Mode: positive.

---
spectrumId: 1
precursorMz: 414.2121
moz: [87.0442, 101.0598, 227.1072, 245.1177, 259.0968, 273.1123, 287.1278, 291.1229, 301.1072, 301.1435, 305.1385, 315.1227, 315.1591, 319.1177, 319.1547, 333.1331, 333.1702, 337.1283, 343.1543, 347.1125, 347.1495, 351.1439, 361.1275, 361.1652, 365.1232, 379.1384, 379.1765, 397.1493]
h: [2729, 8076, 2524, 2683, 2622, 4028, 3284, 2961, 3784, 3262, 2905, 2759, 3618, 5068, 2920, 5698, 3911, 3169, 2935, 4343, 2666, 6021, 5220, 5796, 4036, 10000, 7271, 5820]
assignment: ["C4H7O2+", "C5H9O2+", "C15H15O2+", null, null, null, "C17H19O4+", null, "C17H17O5+", "C18H21O4+", "C17H21O5+", "C18H19O5+ (loss of C2H13NO3)", "C19H23O4+ (loss of CH9NO4)", "C17H19O6+ (loss of C3H13NO2)", "C18H23O5+ (loss of C2H9NO3)", "C18H21O6+ (loss of C2H11NO2)", "C19H25O5+ (loss of CH7NO3)", "C17H21O7+ (loss of C3H11NO)", "C20H23O5+ (loss of H9NO3)", null, "C19H23O6+ (loss of CH9NO2)", "C18H23O7+ (loss of C2H9NO)", null, "C20H25O6+ (loss of 2 H2O + NH3)", null, null, "C20H27O7+ (loss of H2O + NH3)", null]
Interpretation: C20H32NO8+; most likely C20H28O8 as [M+NH4]+. No structure assigned. Estimated probability 0.96. Eluted at 337 s.

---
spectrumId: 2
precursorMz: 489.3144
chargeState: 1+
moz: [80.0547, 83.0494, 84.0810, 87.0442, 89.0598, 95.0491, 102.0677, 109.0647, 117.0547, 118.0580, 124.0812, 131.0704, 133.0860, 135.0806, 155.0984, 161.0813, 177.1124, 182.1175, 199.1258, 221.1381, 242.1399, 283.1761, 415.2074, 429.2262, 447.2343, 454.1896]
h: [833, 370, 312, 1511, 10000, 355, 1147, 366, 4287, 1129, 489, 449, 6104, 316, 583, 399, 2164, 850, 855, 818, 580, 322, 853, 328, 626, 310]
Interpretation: Small ions: 133.0860 C6H13O3+, 117.0547 C5H9O3+, 89.0598 C4H9O2+, 87.0442 C4H7O2+. No formula scored well. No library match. Eluted at 333 s.

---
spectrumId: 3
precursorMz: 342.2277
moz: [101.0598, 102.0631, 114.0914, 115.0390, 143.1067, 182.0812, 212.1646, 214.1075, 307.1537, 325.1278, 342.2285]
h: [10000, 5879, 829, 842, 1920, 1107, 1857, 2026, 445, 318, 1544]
assignment: ["C5H9O2+", null, null, "C5H7O3+", "C8H15O2+", "C9H12NO3+", "C12H22NO2+", "C10H16NO4+", null, null, "precursor"]
Interpretation: Ion formula probably C18H32NO5+. This ion alone may not settle the call. Estimated probability 0.85. Eluted at 346 s.

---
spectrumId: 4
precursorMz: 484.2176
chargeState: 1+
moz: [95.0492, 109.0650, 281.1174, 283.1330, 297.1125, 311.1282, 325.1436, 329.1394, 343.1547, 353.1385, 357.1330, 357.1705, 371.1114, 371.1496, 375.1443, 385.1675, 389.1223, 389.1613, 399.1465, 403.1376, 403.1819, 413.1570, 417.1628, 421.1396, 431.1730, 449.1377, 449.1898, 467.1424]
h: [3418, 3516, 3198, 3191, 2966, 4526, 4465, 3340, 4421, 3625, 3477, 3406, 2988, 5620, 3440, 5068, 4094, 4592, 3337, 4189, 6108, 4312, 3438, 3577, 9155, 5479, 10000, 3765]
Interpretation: Ion formula C23H34NO10+; adduct and structure open. Eluted at 332 s.

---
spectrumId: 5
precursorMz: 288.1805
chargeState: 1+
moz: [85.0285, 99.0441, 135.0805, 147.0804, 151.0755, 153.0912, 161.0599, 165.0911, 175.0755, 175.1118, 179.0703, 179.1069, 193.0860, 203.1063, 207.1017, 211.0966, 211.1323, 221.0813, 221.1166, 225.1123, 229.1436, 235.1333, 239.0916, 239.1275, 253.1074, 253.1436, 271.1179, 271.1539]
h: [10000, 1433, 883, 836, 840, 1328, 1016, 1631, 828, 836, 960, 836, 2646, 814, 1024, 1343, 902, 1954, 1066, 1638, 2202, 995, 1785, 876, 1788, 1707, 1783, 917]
assignment: ["C4H5O2+", "C5H7O2+", "C9H11O+", "C10H11O+", "C9H11O2+", "C9H13O2+", null, null, "C11H11O2+", "C12H15O+", null, "C11H15O2+", "C11H13O3+ (loss of C3H13NO2)", "C13H15O2+ (loss of CH11NO3)", "C12H15O3+ (loss of C2H11NO2)", "C11H15O4+ (loss of C3H11NO)", "C12H19O3+ (loss of C2H7NO2)", null, "C13H17O3+ (loss of CH9NO2)", "C12H17O4+ (loss of C2H9NO)", "C12H21O4+ (loss of C2H5NO)", "C14H19O3+ (loss of 2 H2O + NH3)", null, "C13H19O4+ (loss of CH7NO)", null, "C14H21O4+ (loss of H2O + NH3)", null, "C14H23O5+ (loss of NH3)"]
Interpretation: Ion formula probably C14H26NO5+. Estimated probability 0.88. Eluted at 355 s.

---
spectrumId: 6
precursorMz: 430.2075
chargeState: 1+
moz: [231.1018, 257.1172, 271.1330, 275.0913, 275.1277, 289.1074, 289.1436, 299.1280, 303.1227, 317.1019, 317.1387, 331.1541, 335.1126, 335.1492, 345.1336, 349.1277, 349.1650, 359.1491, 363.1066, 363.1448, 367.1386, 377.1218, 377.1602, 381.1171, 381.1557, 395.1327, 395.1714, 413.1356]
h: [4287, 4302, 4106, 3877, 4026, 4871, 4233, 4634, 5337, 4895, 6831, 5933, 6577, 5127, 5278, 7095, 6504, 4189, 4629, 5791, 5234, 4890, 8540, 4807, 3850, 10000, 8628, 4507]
assignment: ["C14H15O3+", null, "C17H19O3+", null, null, null, "C17H21O4+", "C18H19O4+", "C17H19O5+", "C17H17O6+", "C18H21O5+", "C19H23O5+ (loss of CH9NO4)", "C17H19O7+ (loss of C3H13NO2)", "C18H23O6+ (loss of C2H9NO3)", "C19H21O6+ (loss of CH11NO3)", "C18H21O7+ (loss of C2H11NO2)", "C19H25O6+ (loss of CH7NO3)", "C20H23O6+ (loss of H9NO3)", null, "C19H23O7+ (loss of CH9NO2)", "C18H23O8+ (loss of C2H9NO)", null, "C20H25O7+ (loss of 2 H2O + NH3)", null, "C19H25O8+ (loss of CH7NO)", null, "C20H27O8+ (loss of H2O + NH3)", null]
Interpretation: C20H32NO9+; most likely C20H28O9 as [M+NH4]+. No structure assigned. Estimated probability 0.97. Eluted at 334 s.

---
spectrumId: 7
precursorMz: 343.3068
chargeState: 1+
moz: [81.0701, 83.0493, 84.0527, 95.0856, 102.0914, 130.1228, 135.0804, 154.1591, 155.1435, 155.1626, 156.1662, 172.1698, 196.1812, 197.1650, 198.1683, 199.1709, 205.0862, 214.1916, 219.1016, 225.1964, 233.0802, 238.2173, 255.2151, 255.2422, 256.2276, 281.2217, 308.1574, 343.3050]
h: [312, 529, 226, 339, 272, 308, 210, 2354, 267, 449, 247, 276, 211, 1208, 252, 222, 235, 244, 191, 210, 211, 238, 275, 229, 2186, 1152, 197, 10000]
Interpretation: Small ions: 172.1698 C10H22NO+, 154.1591 C10H20N+, 135.0804 C9H11O+, 130.1228 C7H16NO+, 102.0914 C5H12NO+, 95.0856 C7H11+, 83.0493 C5H7O+, 81.0701 C6H9+. Ranked ion formulas (unconfirmed): C18H39N4O2+ (score 0.14, explains 66%). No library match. Eluted at 366 s.

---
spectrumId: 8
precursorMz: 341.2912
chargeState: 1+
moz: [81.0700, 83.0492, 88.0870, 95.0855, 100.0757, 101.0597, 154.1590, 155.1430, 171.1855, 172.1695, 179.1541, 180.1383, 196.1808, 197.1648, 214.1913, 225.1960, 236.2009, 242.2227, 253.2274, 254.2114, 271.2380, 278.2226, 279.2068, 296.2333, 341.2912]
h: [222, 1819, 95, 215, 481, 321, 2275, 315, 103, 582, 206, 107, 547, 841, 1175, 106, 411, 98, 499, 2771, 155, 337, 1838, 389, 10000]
assignment: ["C6H9+", "C5H7O+", null, "C7H11+", "C5H10NO+", "C5H9O2+", "C10H20N+", "C10H19O+", null, "C10H22NO+", "C11H19N2+", null, "C11H22N3+", "C11H21N2O+", "C11H24N3O+", null, "C15H26NO+", null, "C15H29N2O+ (loss of C3H8N2O)", "C15H28NO2+ (loss of C3H9N3)", "C15H31N2O2+ (loss of C3H6N2)", "C16H28N3O+ (loss of C2H9NO)", null, "C16H30N3O2+ (loss of C2H7N)", "precursor"]
Interpretation: C18H37N4O2+; most likely C18H36N4O2 as [M+H]+. No structure assigned. Estimated probability 0.74. Eluted at 357 s.

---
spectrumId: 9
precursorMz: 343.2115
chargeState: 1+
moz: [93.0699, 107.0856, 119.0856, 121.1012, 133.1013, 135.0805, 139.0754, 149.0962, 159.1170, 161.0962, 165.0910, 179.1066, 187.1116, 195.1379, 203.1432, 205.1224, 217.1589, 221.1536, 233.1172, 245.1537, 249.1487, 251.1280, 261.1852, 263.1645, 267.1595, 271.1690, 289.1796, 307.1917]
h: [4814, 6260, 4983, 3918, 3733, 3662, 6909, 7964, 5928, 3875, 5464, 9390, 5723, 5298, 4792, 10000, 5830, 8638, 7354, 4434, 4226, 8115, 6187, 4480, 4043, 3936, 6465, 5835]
assignment: ["C7H9+", "C8H11+", "C9H11+", "C9H13+", "C10H13+", "C9H11O+", "C8H11O2+", "C10H13O+", "C12H15+", "C11H13O+", "C10H13O2+", "C11H15O2+", "C13H15O+", "C12H19O2+", null, null, "C15H21O+", "C14H21O2+", null, "C16H21O2+ (loss of C2H10O4)", "C15H21O3+ (loss of C3H10O3)", null, "C17H25O2+ (loss of CH6O4)", "C16H23O3+ (loss of C2H8O3)", "C15H23O4+ (loss of C3H8O2)", "C18H23O2+ (loss of H8O4)", "C18H25O3+ (loss of 3 H2O)", null]
Interpretation: C18H31O6+; most likely C18H30O6 as [M+H]+. No structure assigned. Estimated probability 0.91. Eluted at 334 s.

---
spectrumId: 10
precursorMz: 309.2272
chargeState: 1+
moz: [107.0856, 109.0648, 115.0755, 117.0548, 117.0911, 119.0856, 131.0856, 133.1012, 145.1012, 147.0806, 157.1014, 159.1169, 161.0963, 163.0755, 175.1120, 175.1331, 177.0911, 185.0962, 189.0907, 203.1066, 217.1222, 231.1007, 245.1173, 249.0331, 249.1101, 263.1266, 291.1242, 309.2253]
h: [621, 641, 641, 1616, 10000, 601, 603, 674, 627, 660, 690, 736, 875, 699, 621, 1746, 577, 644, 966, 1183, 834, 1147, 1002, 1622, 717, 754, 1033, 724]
assignment: ["C8H11+", "C7H9O+", "C6H11O2+", "C5H9O3+", "C6H13O2+", "C9H11+", "C10H11+", "C10H13+", "C11H13+", "C10H11O+", "C12H13+", "C12H15+", "C11H13O+", null, null, "C9H19O3+", null, null, null, null, null, null, null, null, null, null, null, "precursor"]
Interpretation: Tentatively PPG (5), CC(O)COC(C)COC(C)COC(C)COC(C)CO or a related isomer (C15H32O6, [M+H]+). Estimated probability 0.56. Eluted at 329 s.

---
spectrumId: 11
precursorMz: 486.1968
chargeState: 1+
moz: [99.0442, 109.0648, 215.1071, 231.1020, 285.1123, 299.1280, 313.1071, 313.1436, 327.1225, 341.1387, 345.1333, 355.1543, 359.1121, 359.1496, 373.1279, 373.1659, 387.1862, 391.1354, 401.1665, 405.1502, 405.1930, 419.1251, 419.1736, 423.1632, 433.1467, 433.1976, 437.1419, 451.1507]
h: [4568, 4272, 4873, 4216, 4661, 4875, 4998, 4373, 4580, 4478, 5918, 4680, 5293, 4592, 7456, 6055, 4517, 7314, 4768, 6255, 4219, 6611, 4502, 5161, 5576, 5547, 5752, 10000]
assignment: ["C5H7O2+", "C7H9O+", "C14H15O2+", "C14H15O3+", null, null, null, "C19H21O4+", "C19H19O5+", "C20H21O5+", "C19H21O6+", "C21H23O5+", "C19H19O7+", "C20H23O6+", "C20H21O7+", "C21H25O6+", null, null, null, null, null, null, null, null, null, null, null, null]
Interpretation: C22H32NO11+; most likely C22H28O11 as [M+NH4]+. No structure assigned. Estimated probability 0.94. Eluted at 356 s.

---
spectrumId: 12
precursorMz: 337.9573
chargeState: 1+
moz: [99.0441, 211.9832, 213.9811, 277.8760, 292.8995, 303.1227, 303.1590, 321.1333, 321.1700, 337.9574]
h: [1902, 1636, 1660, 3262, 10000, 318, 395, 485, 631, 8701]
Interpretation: Precursor loses C2H7N to 292.8995. Small ions: 99.0441 C5H7O2+. Ranked ion formulas (unconfirmed): C14H10BrClNO2+ (score 0.73, explains 50%). If right, neutral C14H9BrClNO2, [M+H]+. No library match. Eluted at 340 s.

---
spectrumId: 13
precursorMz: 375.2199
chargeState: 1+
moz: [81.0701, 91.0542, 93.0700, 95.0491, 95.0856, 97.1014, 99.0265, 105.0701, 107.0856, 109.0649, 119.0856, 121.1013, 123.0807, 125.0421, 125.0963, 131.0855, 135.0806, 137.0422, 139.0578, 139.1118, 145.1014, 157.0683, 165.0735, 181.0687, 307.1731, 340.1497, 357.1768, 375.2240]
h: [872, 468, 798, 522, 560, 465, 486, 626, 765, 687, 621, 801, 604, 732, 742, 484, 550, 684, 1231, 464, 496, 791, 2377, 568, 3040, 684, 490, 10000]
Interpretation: Small ions: 145.1014 C11H13+, 139.1118 C9H15O+, 135.0806 C9H11O+, 131.0855 C10H11+, 125.0963 C8H13O+, 123.0807 C8H11O+, 121.1013 C9H13+, 119.0856 C9H11+, 109.0649 C7H9O+, 107.0856 C8H11+, 105.0701 C8H9+, 97.1014 C7H13+, 95.0856 C7H11+, 95.0491 C6H7O+, 93.0700 C7H9+, 91.0542 C7H7+, 81.0701 C6H9+. Ranked ion formulas (unconfirmed): C19H35O5S+ (score 0.41, explains 96%). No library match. Eluted at 338 s.

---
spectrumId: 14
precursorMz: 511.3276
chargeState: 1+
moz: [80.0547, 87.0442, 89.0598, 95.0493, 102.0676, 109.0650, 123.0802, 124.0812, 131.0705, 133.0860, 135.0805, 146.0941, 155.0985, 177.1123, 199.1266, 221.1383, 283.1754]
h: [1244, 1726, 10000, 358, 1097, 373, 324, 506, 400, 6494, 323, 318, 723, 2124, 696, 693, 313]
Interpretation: Small ions: 133.0860 C6H13O3+, 89.0598 C4H9O2+, 87.0442 C4H7O2+. Ranked ion formulas (unconfirmed): C28H47O8+ (score 0.20, explains 77%). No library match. Eluted at 338 s.

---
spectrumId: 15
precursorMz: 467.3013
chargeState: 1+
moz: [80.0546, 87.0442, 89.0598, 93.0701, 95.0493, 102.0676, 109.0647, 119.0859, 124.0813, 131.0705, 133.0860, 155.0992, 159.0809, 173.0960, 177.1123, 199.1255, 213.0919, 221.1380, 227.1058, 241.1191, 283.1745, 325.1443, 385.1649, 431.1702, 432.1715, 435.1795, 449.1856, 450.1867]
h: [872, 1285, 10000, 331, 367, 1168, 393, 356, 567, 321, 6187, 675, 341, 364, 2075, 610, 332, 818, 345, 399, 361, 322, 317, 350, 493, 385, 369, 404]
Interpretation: Small ions: 133.0860 C6H13O3+, 89.0598 C4H9O2+, 87.0442 C4H7O2+. Ranked ion formulas (unconfirmed): C26H43O7+ (score 0.12, explains 64%). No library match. Eluted at 328 s.

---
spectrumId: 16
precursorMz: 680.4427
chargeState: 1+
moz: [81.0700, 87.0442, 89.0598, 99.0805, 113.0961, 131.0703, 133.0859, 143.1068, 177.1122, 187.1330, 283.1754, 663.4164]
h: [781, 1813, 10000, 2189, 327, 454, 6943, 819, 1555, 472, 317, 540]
assignment: ["C6H9+", "C4H7O2+", "C4H9O2+", "C6H11O+", null, "C6H11O3+", "C6H13O3+", "C8H15O2+", "C8H17O4+", "C10H19O3+", null, "C30H63O15+ (loss of NH3)"]
Interpretation: Tentatively OCCOCCOCCOCCOCCOCCOCCCCOCCOCCOCCOCCOCCOCCOCCO or a related isomer (C30H62O15, [M+NH4]+). Class: Organooxygen compounds. Estimated probability 0.52. Eluted at 341 s.
Candidates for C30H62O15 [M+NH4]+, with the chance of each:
CCOCCOCCOCCOCCOCCOCCOCCOCCOCCOCCOCCOCCOCCOCCO: 0.30
OCCOCCOCCOCCOCCOCCOCCCCOCCOCCOCCOCCOCCOCCOCCO: 0.17
none of these: 0.53

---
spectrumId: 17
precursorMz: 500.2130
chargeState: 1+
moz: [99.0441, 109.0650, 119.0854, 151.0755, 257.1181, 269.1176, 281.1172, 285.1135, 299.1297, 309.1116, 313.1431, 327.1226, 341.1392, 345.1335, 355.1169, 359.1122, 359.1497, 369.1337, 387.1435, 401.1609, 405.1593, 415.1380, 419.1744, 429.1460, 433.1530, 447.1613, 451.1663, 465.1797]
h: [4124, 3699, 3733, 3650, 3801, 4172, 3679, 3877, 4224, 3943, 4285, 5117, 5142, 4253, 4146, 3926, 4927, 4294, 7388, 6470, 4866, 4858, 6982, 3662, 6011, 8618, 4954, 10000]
assignment: ["C5H7O2+", "C7H9O+", "C9H11+", "C9H11O2+", "C16H17O3+", "C17H17O3+", null, null, null, null, null, null, "C20H21O5+", null, "C20H19O6+", null, "C20H23O6+", "C21H21O6+", "C21H23O7+", "C22H25O7+ (loss of CH9NO4)", null, "C22H23O8+ (loss of CH11NO3)", null, null, null, null, null, null]
Interpretation: Ion formula C23H34NO11+; adduct and structure open. Estimated probability 1.00. Eluted at 339 s.

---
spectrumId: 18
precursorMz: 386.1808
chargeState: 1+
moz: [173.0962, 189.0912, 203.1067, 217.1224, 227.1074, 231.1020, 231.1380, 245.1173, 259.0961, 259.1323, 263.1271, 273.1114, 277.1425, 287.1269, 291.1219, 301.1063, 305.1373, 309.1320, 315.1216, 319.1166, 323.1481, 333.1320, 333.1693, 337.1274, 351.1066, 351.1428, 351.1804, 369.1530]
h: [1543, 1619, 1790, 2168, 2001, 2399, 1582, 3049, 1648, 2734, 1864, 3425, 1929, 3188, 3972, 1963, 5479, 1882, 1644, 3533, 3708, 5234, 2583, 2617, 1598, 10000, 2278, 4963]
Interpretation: C18H28NO8+; most likely C18H24O8 as [M+NH4]+. No structure assigned. Eluted at 326 s.

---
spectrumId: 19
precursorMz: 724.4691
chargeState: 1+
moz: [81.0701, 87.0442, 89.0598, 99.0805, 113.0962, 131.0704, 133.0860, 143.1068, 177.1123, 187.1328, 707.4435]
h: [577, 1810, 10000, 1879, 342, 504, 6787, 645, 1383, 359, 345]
assignment: ["C6H9+", "C4H7O2+", "C4H9O2+", "C6H11O+", null, "C6H11O3+", "C6H13O3+", "C8H15O2+", "C8H17O4+", null, null]
Interpretation: Ion formula probably C32H70NO16+. Estimated probability 0.59. Eluted at 347 s.
Candidates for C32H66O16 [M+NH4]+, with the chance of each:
OCCOCCOCCOCCOCCOCCOCCOCCCCOCCOCCOCCOCCOCCOCCOCCO (in silico): 0.11
CCOCCOCCOCCOCCOCCOCCOCCOCCOCCOCCOCCOCCOCCOCCOCCO: 0.04
none of these: 0.85

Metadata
Source given for the study: environmental samples
Instrument: Q Exactive
Study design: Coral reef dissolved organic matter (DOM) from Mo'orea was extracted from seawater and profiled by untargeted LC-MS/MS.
Material: seawater DOM (PPL extract)
Method: Q Exactive LC-MS/MS, PPL extract
Setting: coral reef, Mo'orea
Study: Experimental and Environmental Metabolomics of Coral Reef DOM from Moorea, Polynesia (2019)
